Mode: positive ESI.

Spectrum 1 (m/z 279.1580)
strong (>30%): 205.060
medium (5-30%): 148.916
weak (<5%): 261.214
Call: The ion is C16H23O4+. A better scan would help confirm this. Some main peaks are unassigned, so the spectrum may be mixed. tR 1727 s.

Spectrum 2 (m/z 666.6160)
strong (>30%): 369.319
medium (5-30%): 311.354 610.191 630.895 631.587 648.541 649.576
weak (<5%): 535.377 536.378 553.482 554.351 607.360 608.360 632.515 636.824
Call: Tentative composition C45H80NO2+. A better scan would help confirm this. tR 1727 s.

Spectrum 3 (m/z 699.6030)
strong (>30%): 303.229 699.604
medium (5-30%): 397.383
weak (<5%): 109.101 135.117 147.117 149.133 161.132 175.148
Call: [M+Na]+ of C47H80O2; probably SE 29:1/18:2, CCCCCC=CCC=CCCCCCCCC(=O)OC1CCC2(C)C(=CCC3C2CCC2(C)C(C(C)CCC(CC)C(C)C)CCC32)C1 or a near isomer. Class: Steroids and steroid derivatives. Confidence 0.80. tR 1729 s.
Structure candidates for C47H80O2 [M+Na]+, most likely first: SE 29:1/18:2, CCCCCC=CCC=CCCCCCCCC(=O)OC1CCC2(C)C(=CCC3C2CCC2(C)C(C(C)CCC(CC)C(C)C)CCC32)C1, p=80% | not listed, p=20%
Assigned peaks: 147.117 C11H15+ | 161.132 C12H17+ | 303.229 C18H32NaO2+ | 397.383 C29H49+ | 699.604 precursor

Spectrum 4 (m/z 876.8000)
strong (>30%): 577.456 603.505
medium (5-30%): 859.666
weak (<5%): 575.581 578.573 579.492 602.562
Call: Tentative composition C55H106NO6+. Some main peaks are unassigned, so the spectrum may be mixed. tR 1731 s.

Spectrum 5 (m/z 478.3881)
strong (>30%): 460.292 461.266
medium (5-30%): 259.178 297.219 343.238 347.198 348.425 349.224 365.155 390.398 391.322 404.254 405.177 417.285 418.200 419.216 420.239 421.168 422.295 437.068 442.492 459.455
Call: Tentative composition C29H52NO4+. A better scan would help confirm this. Some main peaks are unassigned, so the spectrum may be mixed. tR 1732 s.

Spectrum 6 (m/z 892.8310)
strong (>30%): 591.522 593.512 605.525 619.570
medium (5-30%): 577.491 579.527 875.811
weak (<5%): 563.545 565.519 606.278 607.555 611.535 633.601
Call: The ion is C56H110NO6+. Class: Glycerolipids. A better scan would help confirm this. Confidence 0.98. tR 1735 s.
Assigned peaks: 591.522 C37H69NO4+• | 593.512 C37H69O5+

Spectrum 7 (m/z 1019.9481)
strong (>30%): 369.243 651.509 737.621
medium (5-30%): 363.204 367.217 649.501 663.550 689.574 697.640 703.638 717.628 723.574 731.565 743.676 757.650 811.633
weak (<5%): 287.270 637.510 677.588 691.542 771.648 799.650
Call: Tentative composition C72H123O2+. A better scan would help confirm this. Some main peaks are unassigned, so the spectrum may be mixed. tR 1740 s.

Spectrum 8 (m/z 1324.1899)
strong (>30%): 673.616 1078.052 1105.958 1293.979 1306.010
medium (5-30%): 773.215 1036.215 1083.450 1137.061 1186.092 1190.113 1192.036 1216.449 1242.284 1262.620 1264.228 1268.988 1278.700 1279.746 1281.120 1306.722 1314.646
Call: Tentative composition C90H156NaO4+. Another ion of the same compound would help confirm this. tR 1741 s.

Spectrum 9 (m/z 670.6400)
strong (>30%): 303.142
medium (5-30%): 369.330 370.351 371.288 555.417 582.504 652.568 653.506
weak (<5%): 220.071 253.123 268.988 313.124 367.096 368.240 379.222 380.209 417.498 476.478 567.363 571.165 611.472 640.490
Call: Tentative composition C45H82NO2+. The selected precursor is its M+2 isotope peak. tR 1742 s.

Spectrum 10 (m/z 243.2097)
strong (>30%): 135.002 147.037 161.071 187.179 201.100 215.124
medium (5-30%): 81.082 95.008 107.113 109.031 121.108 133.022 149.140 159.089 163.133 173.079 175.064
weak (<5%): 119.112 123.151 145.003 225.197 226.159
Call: The ion is C18H27+. A better scan would help confirm this. Some main peaks are unassigned, so the spectrum may be mixed. tR 1744 s.

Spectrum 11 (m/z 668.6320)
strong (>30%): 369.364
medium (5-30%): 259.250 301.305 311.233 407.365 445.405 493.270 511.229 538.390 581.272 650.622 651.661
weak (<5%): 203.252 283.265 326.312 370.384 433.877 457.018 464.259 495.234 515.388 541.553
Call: Tentative composition C45H82NO2+. Some main peaks are unassigned, so the spectrum may be mixed. tR 1747 s.

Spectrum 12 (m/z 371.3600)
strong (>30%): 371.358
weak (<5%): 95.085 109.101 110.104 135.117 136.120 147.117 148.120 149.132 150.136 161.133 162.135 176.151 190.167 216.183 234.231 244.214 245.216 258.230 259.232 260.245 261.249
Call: Low-mass fragments fit 161.133 C12H17+, 149.132 C11H17+, 147.117 C11H15+, 135.117 C10H15+, 109.101 C8H13+, 95.085 C7H11+. tR 1748 s.

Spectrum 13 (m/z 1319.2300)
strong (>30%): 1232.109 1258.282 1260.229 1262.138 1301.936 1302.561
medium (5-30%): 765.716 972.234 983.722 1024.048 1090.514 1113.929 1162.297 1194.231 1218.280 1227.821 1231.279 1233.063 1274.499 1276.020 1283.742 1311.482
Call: The ion is C90H160NO4+. Another ion of the same compound would help confirm this. tR 1750 s.

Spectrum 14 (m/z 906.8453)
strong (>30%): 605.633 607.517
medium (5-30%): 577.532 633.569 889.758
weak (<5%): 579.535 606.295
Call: Tentative composition C57H112NO6+. A better scan would help confirm this. tR 1750 s.

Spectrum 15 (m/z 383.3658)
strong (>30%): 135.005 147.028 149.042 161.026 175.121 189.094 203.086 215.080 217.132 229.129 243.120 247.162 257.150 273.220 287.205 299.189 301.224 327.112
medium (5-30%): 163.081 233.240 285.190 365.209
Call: The ion is C28H47+. A better scan would help confirm this. Some main peaks are unassigned, so the spectrum may be mixed. tR 1756 s.

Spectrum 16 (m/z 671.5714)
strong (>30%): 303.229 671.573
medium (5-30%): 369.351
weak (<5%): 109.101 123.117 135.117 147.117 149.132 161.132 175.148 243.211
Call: Tentatively the lipid CE 18:2 (C45H76O2, [M+Na]+). Confidence 0.58. tR 1761 s.
Assigned peaks: 147.117 C11H15+ | 161.132 C12H17+ | 303.229 C18H32NaO2+ | 369.351 C27H45+ | 671.573 precursor

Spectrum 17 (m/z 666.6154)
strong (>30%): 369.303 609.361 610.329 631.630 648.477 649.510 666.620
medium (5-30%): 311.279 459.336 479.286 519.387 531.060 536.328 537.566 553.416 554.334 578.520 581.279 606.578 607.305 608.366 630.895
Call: Tentative composition C45H80NO2+. A better scan would help confirm this. Some main peaks are unassigned, so the spectrum may be mixed. tR 1766 s.

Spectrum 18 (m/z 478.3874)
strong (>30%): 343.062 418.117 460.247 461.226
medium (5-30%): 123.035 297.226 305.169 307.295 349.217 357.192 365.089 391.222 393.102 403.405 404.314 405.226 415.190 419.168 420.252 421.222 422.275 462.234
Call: Tentative composition C29H52NO4+. Some main peaks are unassigned, so the spectrum may be mixed. tR 1767 s.

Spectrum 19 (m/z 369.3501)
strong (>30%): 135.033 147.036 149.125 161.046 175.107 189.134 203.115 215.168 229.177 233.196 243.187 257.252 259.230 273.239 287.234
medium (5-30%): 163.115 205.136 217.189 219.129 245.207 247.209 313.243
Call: Tentative composition C27H45+. A better scan would help confirm this. Some main peaks are unassigned, so the spectrum may be mixed. tR 1768 s.

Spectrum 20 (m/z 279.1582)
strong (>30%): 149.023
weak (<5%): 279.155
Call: Likely formula C16H22O4 ([M+H]+, ion C16H23O4+). Class: Benzene and substituted derivatives. Confidence 0.77. tR 1775 s.
Structure candidates for C16H22O4 [M+H]+, most likely first: Dibutyl phthalate, CCCCOC(=O)c1ccccc1C(=O)OCCCC, p=27% | Diisobutyl phthalate, CC(C)COC(=O)c1ccccc1C(=O)OCC(C)C, p=7% | Octyl hydrogen phthalate, CCCCCCCCOC(=O)c1ccccc1C(=O)O, p=7% | not listed, p=59%
Assigned peaks: 149.023 C8H5O3+

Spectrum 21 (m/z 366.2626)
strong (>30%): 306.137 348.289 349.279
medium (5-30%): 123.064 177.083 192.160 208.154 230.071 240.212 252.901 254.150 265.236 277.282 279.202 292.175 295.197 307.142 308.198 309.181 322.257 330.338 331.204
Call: Tentative composition C21H36NO4+. A better scan would help confirm this. Some main peaks are unassigned, so the spectrum may be mixed. tR 1779 s.

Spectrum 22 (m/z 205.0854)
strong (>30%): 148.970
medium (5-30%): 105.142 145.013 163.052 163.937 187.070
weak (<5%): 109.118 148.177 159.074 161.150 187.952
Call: The ion is C12H13O3+. A better scan would help confirm this. Some main peaks are unassigned, so the spectrum may be mixed. tR 1789 s.

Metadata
Species: Homo sapiens
Acquired on: LTQ Velos ETD
Preparation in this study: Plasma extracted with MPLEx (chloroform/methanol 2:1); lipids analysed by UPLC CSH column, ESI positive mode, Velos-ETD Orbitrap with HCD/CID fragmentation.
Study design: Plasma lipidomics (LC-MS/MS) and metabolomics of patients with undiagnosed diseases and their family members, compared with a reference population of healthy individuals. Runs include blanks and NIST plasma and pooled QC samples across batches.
Method: LC-MS/MS lipidomics, positive mode
Clinical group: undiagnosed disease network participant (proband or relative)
Material: blood plasma
Title: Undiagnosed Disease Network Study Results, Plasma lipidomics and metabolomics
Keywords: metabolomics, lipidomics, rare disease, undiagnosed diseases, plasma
